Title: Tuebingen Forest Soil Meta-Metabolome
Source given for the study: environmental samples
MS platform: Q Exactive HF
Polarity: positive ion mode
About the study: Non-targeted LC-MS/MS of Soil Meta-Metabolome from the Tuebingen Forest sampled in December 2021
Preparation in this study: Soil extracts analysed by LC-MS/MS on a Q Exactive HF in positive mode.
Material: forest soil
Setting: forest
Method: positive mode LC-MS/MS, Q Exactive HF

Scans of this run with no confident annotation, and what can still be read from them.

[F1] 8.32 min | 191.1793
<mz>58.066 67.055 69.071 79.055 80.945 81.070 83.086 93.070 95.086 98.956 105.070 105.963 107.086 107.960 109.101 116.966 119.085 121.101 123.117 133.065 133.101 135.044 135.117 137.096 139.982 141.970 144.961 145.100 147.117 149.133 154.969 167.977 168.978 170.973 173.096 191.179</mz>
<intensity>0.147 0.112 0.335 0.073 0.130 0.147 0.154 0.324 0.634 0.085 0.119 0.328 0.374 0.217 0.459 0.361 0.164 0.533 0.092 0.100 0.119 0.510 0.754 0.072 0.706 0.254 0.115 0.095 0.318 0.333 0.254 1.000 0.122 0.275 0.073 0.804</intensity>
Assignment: Ion formula probably C14H23+. (p = 0.80).
Peak formulas, by exact mass: 67.055: C5H7+; 69.071: C5H9+; 79.055: C6H7+; 81.070: C6H9+; 83.086: C6H11+; 93.070: C7H9+ (C7H14 lost); 95.086: C7H11+ (C7H12 lost); 105.070: C8H9+ (C6H14 lost); 107.086: C8H11+ (C6H12 lost); 109.101: C8H13+ (C6H10 lost); 119.085: C9H11+ (C5H12 lost); 149.133: C11H17+ (C3H6 lost); 191.179: precursor

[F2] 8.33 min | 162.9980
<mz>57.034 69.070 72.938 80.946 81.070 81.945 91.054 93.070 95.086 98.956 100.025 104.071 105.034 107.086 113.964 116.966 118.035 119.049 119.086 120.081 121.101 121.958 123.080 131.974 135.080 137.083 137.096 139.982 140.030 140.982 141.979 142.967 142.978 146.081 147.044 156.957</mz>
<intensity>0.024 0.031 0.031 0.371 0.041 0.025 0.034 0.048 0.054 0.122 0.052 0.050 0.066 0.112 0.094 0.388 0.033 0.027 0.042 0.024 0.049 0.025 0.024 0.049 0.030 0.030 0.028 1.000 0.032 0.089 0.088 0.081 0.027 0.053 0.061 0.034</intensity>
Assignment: Likely inorganic or metal-containing ion. (p = 0.80)

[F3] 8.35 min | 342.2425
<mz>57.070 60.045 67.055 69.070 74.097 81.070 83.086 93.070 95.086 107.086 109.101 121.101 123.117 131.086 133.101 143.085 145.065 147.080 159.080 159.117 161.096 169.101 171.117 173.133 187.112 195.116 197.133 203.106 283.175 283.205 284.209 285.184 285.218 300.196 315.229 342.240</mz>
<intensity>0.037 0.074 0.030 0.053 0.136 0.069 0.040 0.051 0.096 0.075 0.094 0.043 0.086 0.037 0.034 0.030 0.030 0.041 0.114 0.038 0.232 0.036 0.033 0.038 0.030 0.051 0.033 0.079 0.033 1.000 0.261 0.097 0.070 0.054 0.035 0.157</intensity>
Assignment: Tentatively CC(=O)NC(=O)C=C(C)C=CC=C(C)C=CC1=C(C)CCCC1(C)C or a related isomer (C22H31NO2, [M+H]+). (p = 0.50).
Peak formulas, by exact mass: 60.045: C2H6NO+; 69.070: C5H9+; 74.097: C4H12N+; 81.070: C6H9+; 83.086: C6H11+; 93.070: C7H9+; 95.086: C7H11+; 107.086: C8H11+; 109.101: C8H13+; 147.080: C10H11O+; 159.080: C11H11O+; 161.096: C11H13O+; 195.116: C15H15+; 283.205: C20H27O+ (C2H5NO lost); 300.196: C19H26NO2+ (C3H6 lost); 342.240: precursor
Possible structures for C22H31NO2 [M+H]+ (probability): CC(=O)NC(=O)C=C(C)C=CC=C(C)C=CC1=C(C)CCCC1(C)C 26%; CC(=O)NCC1(C)CCCC2(C)c3ccc(C(C)C)cc3C(=O)CC12 5%; other 69%
